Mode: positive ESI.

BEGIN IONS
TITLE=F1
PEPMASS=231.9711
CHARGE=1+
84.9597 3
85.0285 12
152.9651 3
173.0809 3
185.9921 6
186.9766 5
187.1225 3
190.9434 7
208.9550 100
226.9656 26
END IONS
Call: Likely inorganic or metal-containing ion. tR 123 s.

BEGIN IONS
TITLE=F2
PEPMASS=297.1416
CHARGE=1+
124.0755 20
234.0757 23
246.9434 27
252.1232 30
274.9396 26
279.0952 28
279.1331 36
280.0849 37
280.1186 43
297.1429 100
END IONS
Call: No confident match or formula. tR 132 s.

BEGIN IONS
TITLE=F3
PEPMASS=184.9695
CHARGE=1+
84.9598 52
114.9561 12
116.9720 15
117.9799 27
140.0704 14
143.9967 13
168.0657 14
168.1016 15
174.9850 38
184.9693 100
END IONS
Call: Likely inorganic or metal-containing ion. tR 136 s.

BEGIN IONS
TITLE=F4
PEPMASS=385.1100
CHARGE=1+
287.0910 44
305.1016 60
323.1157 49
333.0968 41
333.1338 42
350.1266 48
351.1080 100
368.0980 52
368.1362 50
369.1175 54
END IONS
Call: No confident match or formula. tR 170 s.

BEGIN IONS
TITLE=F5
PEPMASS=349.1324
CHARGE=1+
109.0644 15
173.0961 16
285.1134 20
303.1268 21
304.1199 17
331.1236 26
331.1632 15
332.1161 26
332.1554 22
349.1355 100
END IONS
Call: Mass differences fit H2O to 331.1236, CH2O2 to 303.1268. tR 191 s.

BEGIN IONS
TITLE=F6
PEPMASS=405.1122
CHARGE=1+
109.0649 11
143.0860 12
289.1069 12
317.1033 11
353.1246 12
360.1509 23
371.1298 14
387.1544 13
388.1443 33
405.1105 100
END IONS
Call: By mass alone: 143.0860 C11H11+, 109.0649 C7H9O+. tR 203 s.

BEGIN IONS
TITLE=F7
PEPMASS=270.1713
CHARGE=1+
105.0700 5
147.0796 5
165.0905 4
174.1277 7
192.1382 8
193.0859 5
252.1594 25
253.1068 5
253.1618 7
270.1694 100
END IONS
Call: By mass alone: 105.0700 C8H9+. tR 208 s.

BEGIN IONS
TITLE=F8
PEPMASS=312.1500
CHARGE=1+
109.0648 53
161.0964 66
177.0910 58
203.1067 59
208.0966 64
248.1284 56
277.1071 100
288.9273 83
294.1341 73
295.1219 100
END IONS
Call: By mass alone: 109.0648 C7H9O+. tR 212 s.

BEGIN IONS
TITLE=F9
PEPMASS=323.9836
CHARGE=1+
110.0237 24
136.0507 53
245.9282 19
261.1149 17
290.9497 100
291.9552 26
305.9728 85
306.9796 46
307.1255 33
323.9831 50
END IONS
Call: Mass differences fit H2O to 305.9728. By mass alone: 110.0237 C5H4NO2+. tR 214 s.

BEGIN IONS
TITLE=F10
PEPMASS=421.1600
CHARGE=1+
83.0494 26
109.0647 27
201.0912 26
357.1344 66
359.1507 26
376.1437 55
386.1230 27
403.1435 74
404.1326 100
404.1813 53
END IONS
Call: Mass differences fit H2O + NH3 to 386.1230. By mass alone: 109.0647 C7H9O+, 83.0494 C5H7O+. tR 226 s.

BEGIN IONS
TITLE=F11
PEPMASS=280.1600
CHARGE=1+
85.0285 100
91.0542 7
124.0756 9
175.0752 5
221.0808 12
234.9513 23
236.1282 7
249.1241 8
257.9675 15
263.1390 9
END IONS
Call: No confident match or formula. tR 228 s.

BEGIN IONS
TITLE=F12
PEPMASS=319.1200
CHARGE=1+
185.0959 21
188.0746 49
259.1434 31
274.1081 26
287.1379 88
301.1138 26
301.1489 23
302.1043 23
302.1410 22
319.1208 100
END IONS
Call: Unknown. tR 235 s.

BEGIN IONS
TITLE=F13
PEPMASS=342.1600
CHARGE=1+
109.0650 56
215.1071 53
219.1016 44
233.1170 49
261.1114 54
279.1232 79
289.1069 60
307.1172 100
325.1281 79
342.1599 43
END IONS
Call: Reads as calcium adduct ion (CaC16H27N2O2Na+). tR 236 s.

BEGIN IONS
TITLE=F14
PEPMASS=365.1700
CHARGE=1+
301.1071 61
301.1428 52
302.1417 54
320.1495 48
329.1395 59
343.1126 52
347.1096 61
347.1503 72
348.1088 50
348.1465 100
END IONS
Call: Mass differences fit CH3NO to 320.1495. tR 253 s.

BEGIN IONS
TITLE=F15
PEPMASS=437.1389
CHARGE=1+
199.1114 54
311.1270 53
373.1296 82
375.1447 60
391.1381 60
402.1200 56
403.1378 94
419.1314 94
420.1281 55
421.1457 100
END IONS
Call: Not annotated. tR 256 s.

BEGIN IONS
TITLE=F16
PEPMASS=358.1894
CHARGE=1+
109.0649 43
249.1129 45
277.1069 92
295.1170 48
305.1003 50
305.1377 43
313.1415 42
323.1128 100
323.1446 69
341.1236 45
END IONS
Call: By mass alone: 109.0649 C7H9O+. tR 265 s.

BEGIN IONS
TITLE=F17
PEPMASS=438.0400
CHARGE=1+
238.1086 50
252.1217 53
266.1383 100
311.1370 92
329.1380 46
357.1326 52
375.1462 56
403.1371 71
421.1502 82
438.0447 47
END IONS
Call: Unknown. tR 266 s.

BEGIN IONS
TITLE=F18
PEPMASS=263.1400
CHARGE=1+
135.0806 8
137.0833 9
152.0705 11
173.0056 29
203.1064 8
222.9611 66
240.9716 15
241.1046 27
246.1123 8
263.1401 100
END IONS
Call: By mass alone: 152.0705 C8H10NO2+, 135.0806 C9H11O+. tR 278 s.

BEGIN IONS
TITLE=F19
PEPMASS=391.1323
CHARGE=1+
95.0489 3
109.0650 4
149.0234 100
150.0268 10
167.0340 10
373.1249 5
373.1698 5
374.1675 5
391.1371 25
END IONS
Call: Formula candidates: C19H23N2O5S+ 0.44; C15H23N2O10+ 0.10. tR 283 s.

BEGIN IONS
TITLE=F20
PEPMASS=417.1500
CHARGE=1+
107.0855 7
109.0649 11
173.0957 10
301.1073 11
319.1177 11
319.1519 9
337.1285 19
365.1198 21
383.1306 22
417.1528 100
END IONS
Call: By mass alone: 109.0649 C7H9O+, 107.0855 C8H11+. tR 287 s.

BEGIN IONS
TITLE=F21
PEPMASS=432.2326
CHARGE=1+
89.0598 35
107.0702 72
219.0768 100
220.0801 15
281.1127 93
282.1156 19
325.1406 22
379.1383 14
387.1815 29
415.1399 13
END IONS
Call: By mass alone: 107.0702 C4H11O3+, 89.0598 C4H9O2+. Often a marker: 89.0598 (polyethylene glycol unit); isomers are possible. tR 291 s.

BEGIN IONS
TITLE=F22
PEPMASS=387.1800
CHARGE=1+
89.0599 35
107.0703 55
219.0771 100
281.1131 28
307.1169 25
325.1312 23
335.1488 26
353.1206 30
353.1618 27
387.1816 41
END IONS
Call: Ion formula probably C22H27O6+. A better scan would help confirm this. tR 291 s.
Fragment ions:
107.0703: C4H11O3+
307.1169: C16H19O6+
335.1488: C18H23O6+
387.1816: precursor

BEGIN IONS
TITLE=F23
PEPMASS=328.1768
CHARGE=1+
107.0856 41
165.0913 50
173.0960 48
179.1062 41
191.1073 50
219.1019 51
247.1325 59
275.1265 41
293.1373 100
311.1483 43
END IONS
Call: By mass alone: 107.0856 C8H11+. tR 298 s.

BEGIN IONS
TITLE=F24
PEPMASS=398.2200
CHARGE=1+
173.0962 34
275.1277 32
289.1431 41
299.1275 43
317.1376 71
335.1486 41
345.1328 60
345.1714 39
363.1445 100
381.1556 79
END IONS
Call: Unknown. tR 304 s.

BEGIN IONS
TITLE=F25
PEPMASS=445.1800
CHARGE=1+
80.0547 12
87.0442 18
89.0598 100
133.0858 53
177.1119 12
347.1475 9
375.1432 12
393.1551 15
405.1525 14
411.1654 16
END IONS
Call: By mass alone: 133.0858 C6H13O3+, 89.0598 C4H9O2+, 87.0442 C4H7O2+. Often a marker: 133.0858 (polyethylene glycol unit), 89.0598 (polyethylene glycol unit); isomers are possible. tR 304 s.

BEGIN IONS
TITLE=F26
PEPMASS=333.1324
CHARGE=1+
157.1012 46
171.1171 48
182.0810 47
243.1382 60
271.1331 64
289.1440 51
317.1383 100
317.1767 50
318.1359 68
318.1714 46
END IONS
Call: Ion formula probably C18H21O6+. tR 319 s.
Fragment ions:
157.1012: C12H13+
171.1171: C13H15+
243.1382: C16H19O2+
271.1331: C17H19O3+
289.1440: C17H21O4+

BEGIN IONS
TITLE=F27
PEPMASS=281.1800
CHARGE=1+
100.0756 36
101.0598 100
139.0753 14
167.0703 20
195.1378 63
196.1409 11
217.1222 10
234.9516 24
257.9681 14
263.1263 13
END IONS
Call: By mass alone: 100.0756 C5H10NO+. tR 323 s.

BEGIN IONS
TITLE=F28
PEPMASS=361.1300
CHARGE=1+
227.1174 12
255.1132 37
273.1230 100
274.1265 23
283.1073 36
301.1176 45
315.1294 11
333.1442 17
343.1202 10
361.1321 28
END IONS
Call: Likely metal adduct ion. tR 330 s.

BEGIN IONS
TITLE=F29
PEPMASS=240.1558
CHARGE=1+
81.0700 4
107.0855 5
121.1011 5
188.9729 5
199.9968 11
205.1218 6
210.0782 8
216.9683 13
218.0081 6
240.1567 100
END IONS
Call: No confident match or formula. tR 334 s.

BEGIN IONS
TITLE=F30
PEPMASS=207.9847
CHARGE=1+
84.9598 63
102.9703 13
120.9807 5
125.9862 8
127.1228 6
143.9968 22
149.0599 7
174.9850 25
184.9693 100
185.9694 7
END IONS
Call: Likely inorganic or metal-containing ion. tR 336 s.

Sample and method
Source given for the study: environmental samples
Acquired on: Q Exactive
Preparation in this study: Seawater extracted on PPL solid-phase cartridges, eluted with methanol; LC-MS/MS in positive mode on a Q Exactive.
Method: positive mode
Extract: PPL solid-phase extraction
Material: seawater dissolved organic matter
Project: Marine DOM Hawaii K-Bay Survey
Tags: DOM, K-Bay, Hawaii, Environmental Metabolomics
